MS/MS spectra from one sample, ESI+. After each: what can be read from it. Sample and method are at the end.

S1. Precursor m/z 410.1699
<126.022, 7>;
<149.060, 2> = C9H9O2+;
<166.048, 14> = C6H9NNaO3+;
<166.123, 5> = C10H16NO+;
<194.118, 3> = C11H16NO2+;
<209.045, 3> = C10H9O5+;
<213.123, 4> = C10H17N2O3+ (C10H8NNaO2 lost);
<225.092, 3> = C15H13O2+ (C5H12N3NaO3 lost);
<227.056, 3>;
<249.149, 3> = C15H21O3+ (C5H4N3NaO2 lost);
<267.111, 13> = C14H16N2NaO2+ (C6H9NO3 lost);
<295.106, 3> = C15H16N2NaO3+ (C5H9NO2 lost);
<313.116, 45> = C15H18N2NaO4+ (C5H7NO lost);
<410.169, 100> = C20H25N3NaO5+ precursor
Annotation: Tentative composition C20H25N3NaO5+. It comes off at 2.5 min.
Candidates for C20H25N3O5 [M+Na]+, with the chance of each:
O=CN1CCCC1C(=O)NC(Cc1ccccc1)C(=O)N1CCCC1C(=O)O (in silico): 14%
other: 86%

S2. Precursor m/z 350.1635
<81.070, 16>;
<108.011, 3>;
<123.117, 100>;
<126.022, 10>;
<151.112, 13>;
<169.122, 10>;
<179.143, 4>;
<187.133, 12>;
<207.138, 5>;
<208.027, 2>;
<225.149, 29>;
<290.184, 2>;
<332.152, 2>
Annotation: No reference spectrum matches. Candidate ion formulas, none certain: C15H28NO6S+ 0.80; C17H25N3O3P+ 0.19. The first would be C15H27NO6S as [M+H]+. Under C15H28NO6S+: main product ions: 225.149 C13H21O3+, 207.138 C13H19O2+, 187.133 C10H19O3+, 169.122 C10H17O2+, 151.112 C10H15O+, 126.022 C2H8NO3S+, 123.117 C9H15+, 81.070 C6H9+. It comes off at 2.5 min.

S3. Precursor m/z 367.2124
<123.044, 11> = C7H7O2+;
<123.117, 25> = C9H15+;
<149.060, 9> = C9H9O2+;
<150.063, 9>;
<225.148, 10> = C13H21O3+ (C7H10O3 lost);
<225.168, 13>;
<227.143, 16>;
<243.175, 31> = C17H23O+ (C3H8O5 lost);
<245.154, 22> = C16H21O2+ (C4H10O4 lost);
<289.180, 100> = C18H25O3+ (C2H6O3 lost);
<291.159, 48> = C17H23O4+ (C3H8O2 lost);
<331.191, 13> = C20H27O4+ (2 H2O lost);
<349.201, 23> = C20H29O5+ (H2O lost);
<367.211, 24> = C20H31O6+ precursor
Annotation: C20H31O6+; most likely C20H30O6 as [M+H]+. No structure assigned. It comes off at 2.5 min.

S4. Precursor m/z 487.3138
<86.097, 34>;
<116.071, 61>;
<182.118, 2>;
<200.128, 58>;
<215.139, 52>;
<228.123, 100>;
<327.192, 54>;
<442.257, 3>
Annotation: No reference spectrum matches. No formula scored well. Small ions: 116.071 C5H10NO2+, 86.097 C5H12N+. Possible markers: 86.097 (leucine or isoleucine immonium). It comes off at 2.5 min.

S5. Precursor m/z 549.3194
<126.022, 71> = C2H8NO3S+;
<196.027, 18> = C5H10NO5S+;
<208.064, 24> = C7H14NO4S+;
<209.133, 7>;
<211.149, 10> = C16H19+;
<225.165, 6> = C17H21+;
<283.243, 6> = C21H31+;
<293.227, 10>;
<317.228, 14>;
<335.238, 54>;
<353.248, 28>;
<460.252, 37> = C26H38NO4S+ (H11NO4 lost);
<478.263, 84> = C26H40NO5S+ (H9NO3 lost);
<496.274, 100> = C26H42NO6S+ (2 H2O + NH3 lost)
Annotation: C26H49N2O8S+; most likely C26H45NO8S as [M+NH4]+. No structure assigned. Likely class: Steroids and steroid derivatives. It comes off at 2.5 min.
Candidates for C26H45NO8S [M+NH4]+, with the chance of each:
CC(CCC(=O)NCCS(=O)(=O)O)C1CCC2(O)C3C(O)CC4CC(O)CC(O)C4(C)C3CCC12C: 7%
CC(CCC(=O)NCCS(=O)(=O)O)C1CCC2C3C(O)CC4C(O)C(O)CCC4(C)C3CC(O)C12C: 4%
other: 89%

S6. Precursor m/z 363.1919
<100.076, 3>;
<116.071, 100> = C5H10NO2+;
<136.076, 29> = C8H10NO+;
<218.118, 5> = C13H16NO2+ (C6H11NO3 lost);
<220.134, 11> = C13H18NO2+ (C6H9NO3 lost);
<246.113, 3>;
<248.128, 5> = C14H18NO3+ (C5H9NO2 lost)
Annotation: Tentative composition C19H27N2O5+. It comes off at 2.6 min.

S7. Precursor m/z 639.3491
<76.942, 5>;
<136.077, 6>;
<138.084, 5>;
<185.881, 5>;
<358.176, 7> = C19H24N3O4+;
<359.046, 6> = C12H10N5NaO7+•;
<425.253, 8>;
<478.266, 6>;
<517.673, 5>;
<541.243, 18>;
<568.312, 20>;
<639.349, 100> = C31H48N6NaO7+ precursor
Annotation: C31H48N6NaO7+; most likely C31H48N6O7 as [M+Na]+. No structure assigned. Likely class: Polypeptides. This ion alone may not settle the call. It comes off at 2.6 min.

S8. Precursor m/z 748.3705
<86.097, 14> = C5H12N+;
<104.053, 31> = C4H10NS+;
<159.092, 6> = C10H11N2+;
<183.149, 100> = C10H19N2O+;
<185.092, 15> = C8H13N2O3+;
<188.071, 13>;
<203.102, 6>;
<205.097, 18> = C11H13N2O2+;
<211.144, 52> = C11H19N2O2+;
<316.133, 8>;
<318.183, 14>;
<342.185, 9>;
<415.235, 68>;
<546.274, 9>
Annotation: [M+H]+ of C35H53N7O9S; a weak lead is CSCCC(NC(=O)C(NC(=O)C(N)C(C)O)C(C)O)C(=O)N1CCCC1C(=O)NC(CC(C)C)C(=O)NC(Cc1c[nH]c2ccccc12)C(=O)O or something close to it. Likely class: Carboxylic acids and derivatives. It comes off at 2.6 min.
Candidates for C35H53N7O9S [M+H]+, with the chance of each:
CSCCC(NC(=O)C(NC(=O)C(N)C(C)O)C(C)O)C(=O)N1CCCC1C(=O)NC(CC(C)C)C(=O)NC(Cc1c[nH]c2ccccc12)C(=O)O: 33%
other: 67%

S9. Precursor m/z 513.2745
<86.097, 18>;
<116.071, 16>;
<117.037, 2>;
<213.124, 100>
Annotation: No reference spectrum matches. Candidate ion formulas, none certain: C24H41N4O6S+ 0.16. Small ions: 116.071 C5H10NO2+, 86.097 C5H12N+. Possible markers: 86.097 (leucine or isoleucine immonium). It comes off at 2.7 min.

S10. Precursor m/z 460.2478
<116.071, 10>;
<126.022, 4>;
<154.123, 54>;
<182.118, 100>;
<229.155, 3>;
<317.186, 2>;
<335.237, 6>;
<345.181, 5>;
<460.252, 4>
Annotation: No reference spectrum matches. Candidate ion formulas, none certain: C21H38N3O6S+ 0.66. The first would be C21H37N3O6S as [M+H]+. Under C21H38N3O6S+: peaks explained: 345.181 C19H25N2O4+, 335.237 C16H35N2O3S+, 182.118 C10H16NO2+, 154.123 C9H16NO+, 116.071 C5H10NO2+. It comes off at 2.7 min.

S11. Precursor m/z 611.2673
<126.022, 23> = C2H8NO3S+;
<208.064, 19> = C7H14NO4S+;
<227.143, 10> = C16H19O+;
<235.149, 9>;
<253.159, 10>;
<317.227, 18>;
<335.237, 76>;
<353.248, 12>;
<378.174, 5>;
<460.252, 57>;
<478.263, 100>;
<496.273, 19>;
<514.284, 46> = C26H44NO7S+ (H3NO3S lost);
<531.311, 11> = C26H47N2O7S+ (SO3 lost)
Annotation: C26H47N2O10S2+; most likely C26H43NO10S2 as [M+NH4]+. No structure assigned. It comes off at 2.7 min.

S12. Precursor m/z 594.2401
<86.097, 7> = C5H12N+;
<126.022, 49> = C2H8NO3S+;
<197.133, 6> = C15H17+;
<208.064, 33> = C7H14NO4S+;
<227.143, 12> = C16H19O+;
<235.148, 18> = C18H19+;
<253.158, 11> = C18H21O+;
<317.226, 23> = C24H29+;
<335.237, 100> = C24H31O+;
<353.248, 16> = C24H33O2+;
<378.174, 8>;
<460.252, 60> = C23H40O7S+•;
<478.263, 94> = C22H40NO10+ (C4H4S2 lost);
<514.283, 6> = C26H44NO7S+ (SO3 lost)
Annotation: C26H44NO10S2+; most likely C26H43NO10S2 as [M+H]+. No structure assigned. Likely class: Steroids and steroid derivatives. It comes off at 2.7 min.
Candidates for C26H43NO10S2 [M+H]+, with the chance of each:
CC(CCC(=O)NCCS(=O)(=O)O)C1CCC2C3C(OS(=O)(=O)O)CC4CC(=O)CCC4(C)C3CC(O)C12C (in silico): 10%
CC(CCC(=O)NCCS(=O)(=O)O)C1CCC2C3C(=O)CC4CC(OS(=O)(=O)O)CCC4(C)C3CC(O)C12C (in silico): 4%
CC(CCC(=O)NCCS(=O)(=O)O)C1CCC2C3C(O)CC4CC(=O)CCC4(C)C3CC(OS(=O)(=O)O)C12C (in silico): 3%
other: 83%

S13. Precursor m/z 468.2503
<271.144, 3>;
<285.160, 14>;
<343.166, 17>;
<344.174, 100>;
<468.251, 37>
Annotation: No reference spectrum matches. Candidate ion formulas, none certain: C26H34N3O5+ 0.78. The first would be C26H33N3O5 as [M+H]+. Under C26H34N3O5+: main product ions: 343.166 C19H23N2O4+, 285.160 C17H21N2O2+. It comes off at 2.7 min.

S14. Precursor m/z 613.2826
<126.022, 23> = C2H8NO3S+;
<159.117, 4>;
<199.148, 5> = C15H19+;
<208.064, 9> = C7H14NO4S+;
<209.133, 11>;
<213.164, 5> = C16H21+;
<227.143, 11> = C16H19O+;
<227.179, 5> = C17H23+;
<319.242, 20>;
<337.253, 41>;
<462.268, 100>;
<480.278, 33>;
<498.289, 20>;
<516.299, 8> = C26H46NO7S+ (H3NO3S lost)
Annotation: Ion formula C26H49N2O10S2+; adduct and structure open. Likely class: Steroids and steroid derivatives. It comes off at 2.7 min.

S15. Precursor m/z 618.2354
<148.004, 100>;
<319.243, 3>;
<337.253, 5>;
<338.257, 2>;
<359.235, 8>;
<377.245, 5>;
<395.256, 58>;
<413.267, 5> = C24H38NaO4+;
<465.272, 4>;
<467.277, 2>;
<484.250, 43> = C25H40O7S+•;
<502.260, 51> = C25H42O8S+•;
<520.271, 68> = C26H43NNaO6S+ (H2O4S lost);
<538.282, 17> = C26H45NNaO7S+ (SO3 lost)
Annotation: [M+Na]+ of C26H45NO10S2; a weak lead is 3-Sulfocholyltaurine, CC(CCC(=O)NCCS(=O)(=O)O)C1CCC2C3C(O)CC4CC(OS(=O)(=O)O)CCC4(C)C3CC(O)C12C or something close to it. Likely class: Steroids and steroid derivatives. It comes off at 2.7 min.
Candidates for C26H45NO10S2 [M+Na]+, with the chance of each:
3-Sulfocholyltaurine, CC(CCC(=O)NCCS(=O)(=O)O)C1CCC2C3C(O)CC4CC(OS(=O)(=O)O)CCC4(C)C3CC(O)C12C: 14%
CC(CCC(=O)NCCS(=O)(=O)O)C1CCC2C3C(OS(=O)(=O)O)CC4CC(O)CCC4(C)C3CC(O)C12C: 9%
CC(CCC(=O)NCCS(=O)(=O)O)C1CCC2C3C(OS(=O)(=O)O)C(O)C4CC(O)CCC4(C)C3CCC12C: 7%
other: 70%

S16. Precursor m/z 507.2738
<85.029, 20> = C4H5O2+;
<93.070, 5> = C7H9+;
<119.086, 9> = C9H11+;
<126.022, 30> = C2H8NO3S+;
<137.096, 7> = C9H13O+;
<144.102, 14> = C7H14NO2+;
<175.148, 10> = C13H19+;
<185.133, 10> = C14H17+;
<203.143, 12> = C14H19O+;
<221.154, 23> = C14H21O2+;
<346.168, 7> = C16H28NO5S+ (C7H15NO3 lost);
<381.276, 7> = C21H37N2O4+ (C2H6O4S lost);
<382.259, 37> = C21H36NO5+ (C2H7NO3S lost);
<507.274, 100> = C23H43N2O8S+ precursor
Annotation: C23H43N2O8S+; most likely C23H42N2O8S as [M+H]+. No structure assigned. It comes off at 2.7 min.
Candidates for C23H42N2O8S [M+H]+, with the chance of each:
C[N+](C)(C)CC(CC(=O)[O-])OC(=O)CCCCCCCC=CCCCC(=O)NCCS(=O)(=O)O (in silico): 11%
other: 89%

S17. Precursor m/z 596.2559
<126.022, 32> = C2H8NO3S+;
<159.117, 7> = C12H15+;
<199.148, 7> = C15H19+;
<208.064, 11> = C7H14NO4S+;
<209.133, 17> = C16H17+;
<211.148, 4> = C16H19+;
<213.164, 7> = C16H21+;
<227.144, 15> = C16H19O+;
<227.180, 5> = C17H23+;
<241.196, 4>;
<319.243, 27> = C24H31+;
<337.253, 54> = C24H33O+;
<462.268, 100>;
<480.279, 8> = C22H42NO10+ (C4H4S2 lost)
Annotation: Ion formula C26H46NO10S2+; adduct and structure open. It comes off at 2.8 min.

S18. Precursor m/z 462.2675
<126.022, 96> = C2H8NO3S+;
<145.101, 13> = C11H13+;
<154.086, 21> = C8H12NO2+;
<159.117, 32> = C12H15+;
<161.132, 17> = C12H17+;
<185.133, 17> = C14H17+;
<199.148, 30> = C15H19+;
<208.064, 23> = C7H14NO4S+;
<209.133, 39> = C16H17+;
<213.164, 19> = C16H21+;
<227.144, 28> = C16H19O+;
<319.243, 55> = C24H31+ (C2H9NO4S lost);
<337.253, 88> = C24H33O+ (C2H7NO3S lost);
<462.268, 100> = C26H40NO4S+ precursor
Annotation: Tentative composition C26H40NO4S+. May be an in-source fragment. It comes off at 2.8 min.

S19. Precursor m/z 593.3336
<271.144, 3>;
<285.160, 7> = C17H21N2O2+;
<343.166, 40> = C19H23N2O4+;
<344.173, 100> = C19H24N2O4+•;
<345.172, 4>;
<468.250, 14> = C26H34N3O5+ (C7H11NO lost);
<469.258, 6>;
<593.334, 51> = C33H45N4O6+ precursor
Annotation: C33H45N4O6+; most likely C33H44N4O6 as [M+H]+. No structure assigned. Likely class: Tetrapyrroles and derivatives. It comes off at 2.9 min.
Candidates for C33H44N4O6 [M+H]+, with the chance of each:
CCC1=C(C)C(Cc2[nH]c(C=C3N=C(CC4NC(=O)C(C)C4CC)C(C)=C3CCC(=O)O)c(CCC(=O)O)c2C)NC1=O (in silico): 16%
other: 84%

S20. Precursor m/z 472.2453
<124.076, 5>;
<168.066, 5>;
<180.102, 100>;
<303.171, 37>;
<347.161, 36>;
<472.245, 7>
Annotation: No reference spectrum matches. Candidate ion formulas, none certain: C25H34N3O6+ 0.53; C23H39NO7P+ 0.29. The first would be C25H33N3O6 as [M+H]+. Under C25H34N3O6+: main product ions: 347.161 C18H23N2O5+, 303.171 C17H23N2O3+, 180.102 C10H14NO2+, 168.066 C8H10NO3+, 124.076 C7H10NO+. It comes off at 2.9 min.

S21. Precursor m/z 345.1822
<100.076, 7> = C5H10NO+;
<105.070, 6> = C8H9+;
<159.059, 3>;
<202.123, 100> = C13H16NO+ (C6H9NO3 lost);
<230.118, 51> = C14H16NO2+ (C5H9NO2 lost);
<240.104, 2>;
<261.128, 2>;
<281.155, 3>;
<345.185, 15> = C19H25N2O4+ precursor
Annotation: C19H25N2O4+; most likely C19H24N2O4 as [M+H]+. No structure assigned. This ion alone may not settle the call. It comes off at 2.9 min.

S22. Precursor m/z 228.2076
<128.951, 5>;
<131.049, 59>;
<156.139, 70> = C9H18NO+ (C3H8N2 lost);
<163.941, 7>;
<183.150, 100> = C10H19N2O+ (C2H7N lost);
<184.100, 12>;
<185.103, 39>;
<186.956, 5>
Annotation: Tentative composition C12H26N3O+. This spectrum alone may not be enough to confirm it. It comes off at 3.0 min.

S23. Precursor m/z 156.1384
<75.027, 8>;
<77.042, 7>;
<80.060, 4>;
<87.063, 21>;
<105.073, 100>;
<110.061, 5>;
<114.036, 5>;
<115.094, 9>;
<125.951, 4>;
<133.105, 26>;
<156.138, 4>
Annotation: Ion formula C9H18NO+; adduct and structure open. May be an in-source fragment. Some main peaks are unassigned, so the spectrum may be mixed. It comes off at 3.0 min.

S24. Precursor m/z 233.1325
<78.038, 5> = C2H8NS+ (C8H13NO2 lost);
<85.065, 13> = C5H9O+ (C5H12N2OS lost);
<102.037, 10> = C4H8NS+ (C6H13NO2 lost);
<109.101, 8> = C8H13+ (C2H8N2O2S lost);
<114.092, 7> = C6H12NO+ (C4H9NOS lost);
<131.064, 14> = C5H11N2S+ (C5H10O2 lost);
<132.048, 13> = C5H10NOS+ (C5H11NO lost);
<149.074, 60> = C5H13N2OS+ (C5H8O lost);
<155.107, 14> = C9H15O2+ (CH6N2S lost);
<156.102, 100> = C8H14NO2+ (C2H7NS lost);
<173.118, 11>;
<173.132, 5>;
<233.132, 27> = C10H21N2O2S+ precursor
Annotation: C10H21N2O2S+; most likely C10H20N2O2S as [M+H]+. No structure assigned. Likely class: Carboxylic acids and derivatives. It comes off at 3.0 min.
Candidates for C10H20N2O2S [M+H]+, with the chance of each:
CC(C)CC(=O)NCCC(=O)NCCS (in silico): 13%
other: 87%

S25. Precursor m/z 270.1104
<167.086, 22> = C13H11+ (CH6NNaO3 lost);
<173.057, 2> = C9H10NaO2+ (C5H7NO lost);
<270.110, 100> = C14H17NNaO3+ precursor
Annotation: Tentatively 1-(3-phenylpropanoyl)pyrrolidine-2-carboxylic acid, O=C(O)C1CCCN1C(=O)CCc1ccccc1 (C14H17NO3, [M+Na]+). Likely class: Carboxylic acids and derivatives. This ion alone may not settle the call. It comes off at 3.0 min.

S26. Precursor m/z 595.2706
<85.065, 3>;
<108.011, 3>;
<122.071, 3>;
<123.080, 3>;
<126.022, 92> = C2H8NO3S+;
<133.102, 2>;
<177.127, 2>;
<208.064, 4>;
<227.180, 3>;
<319.242, 3>;
<337.253, 15>;
<355.264, 24> = C24H35O2+;
<462.268, 4>;
<480.279, 100>
Annotation: C26H47N2O9S2+; most likely C26H43NO9S2 as [M+NH4]+. No structure assigned. It comes off at 3.1 min.
Candidates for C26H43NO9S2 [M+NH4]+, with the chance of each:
CC(CCC(=O)NCCS(=O)(=O)O)C1CCC2C3C(OS(=O)(=O)O)CC4CC(=O)CCC4(C)C3CCC12C (in silico): 19%
other: 81%

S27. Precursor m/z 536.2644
<115.947, 3>;
<129.066, 4>;
<130.050, 3>;
<148.004, 100>;
<217.103, 3>;
<227.146, 3>;
<390.668, 3>;
<393.241, 7>;
<411.251, 30> = C24H36NaO4+ (C2H7NO3S lost);
<436.236, 3>;
<470.459, 3>;
<500.244, 7>;
<518.252, 19>;
<536.264, 49> = C26H43NNaO7S+ precursor
Annotation: [M+Na]+ of C26H43NO7S; a weak lead is CC(CCC(=O)NCCS(=O)(=O)O)C1CCC2C3C(O)CC4CC(O)CCC4(C)C3CC(=O)C12C or something close to it. Likely class: Steroids and steroid derivatives. It comes off at 3.1 min.

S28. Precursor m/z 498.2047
<108.048, 3> = C3H10NOS+;
<126.022, 36> = C2H8NO3S+;
<138.053, 13> = C5H9NNaO2+;
<208.064, 33> = C7H14NO4S+;
<209.133, 4>;
<213.164, 5> = C16H21+;
<235.106, 5> = C10H16N2NaO3+;
<304.098, 24>;
<319.243, 5>;
<337.253, 32> = C22H31N3+•;
<401.151, 37> = C19H26N2NaO4S+ (C5H7NO lost);
<427.283, 4>;
<462.265, 18>;
<498.204, 100> = C24H33N3NaO5S+ precursor
Annotation: C24H33N3NaO5S+; most likely C24H33N3O5S as [M+Na]+. No structure assigned. This ion alone may not settle the call. It comes off at 3.1 min.

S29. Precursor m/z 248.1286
<105.070, 32> = C8H9+ (C6H9NO3 lost);
<116.071, 100> = C5H10NO2+ (C9H8O lost);
<202.123, 13> = C13H16NO+ (CH2O2 lost);
<248.128, 24> = C14H18NO3+ precursor
Annotation: Tentatively 1-(3-phenylpropanoyl)pyrrolidine-2-carboxylic acid, O=C(O)C1CCCN1C(=O)CCc1ccccc1 (C14H17NO3, [M+H]+). Likely class: Carboxylic acids and derivatives. It comes off at 3.1 min.
Candidates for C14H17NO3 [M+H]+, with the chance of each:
1-(3-phenylpropanoyl)pyrrolidine-2-carboxylic acid, O=C(O)C1CCCN1C(=O)CCc1ccccc1: 59%
other: 41%

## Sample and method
Source: Mus musculus
Acquired on: Q Exactive
Material: feces
Project: IHCair BSH mouse fecal QE
Keywords: mouse, fecal, hypoxia, bile salt hydrolase, bile
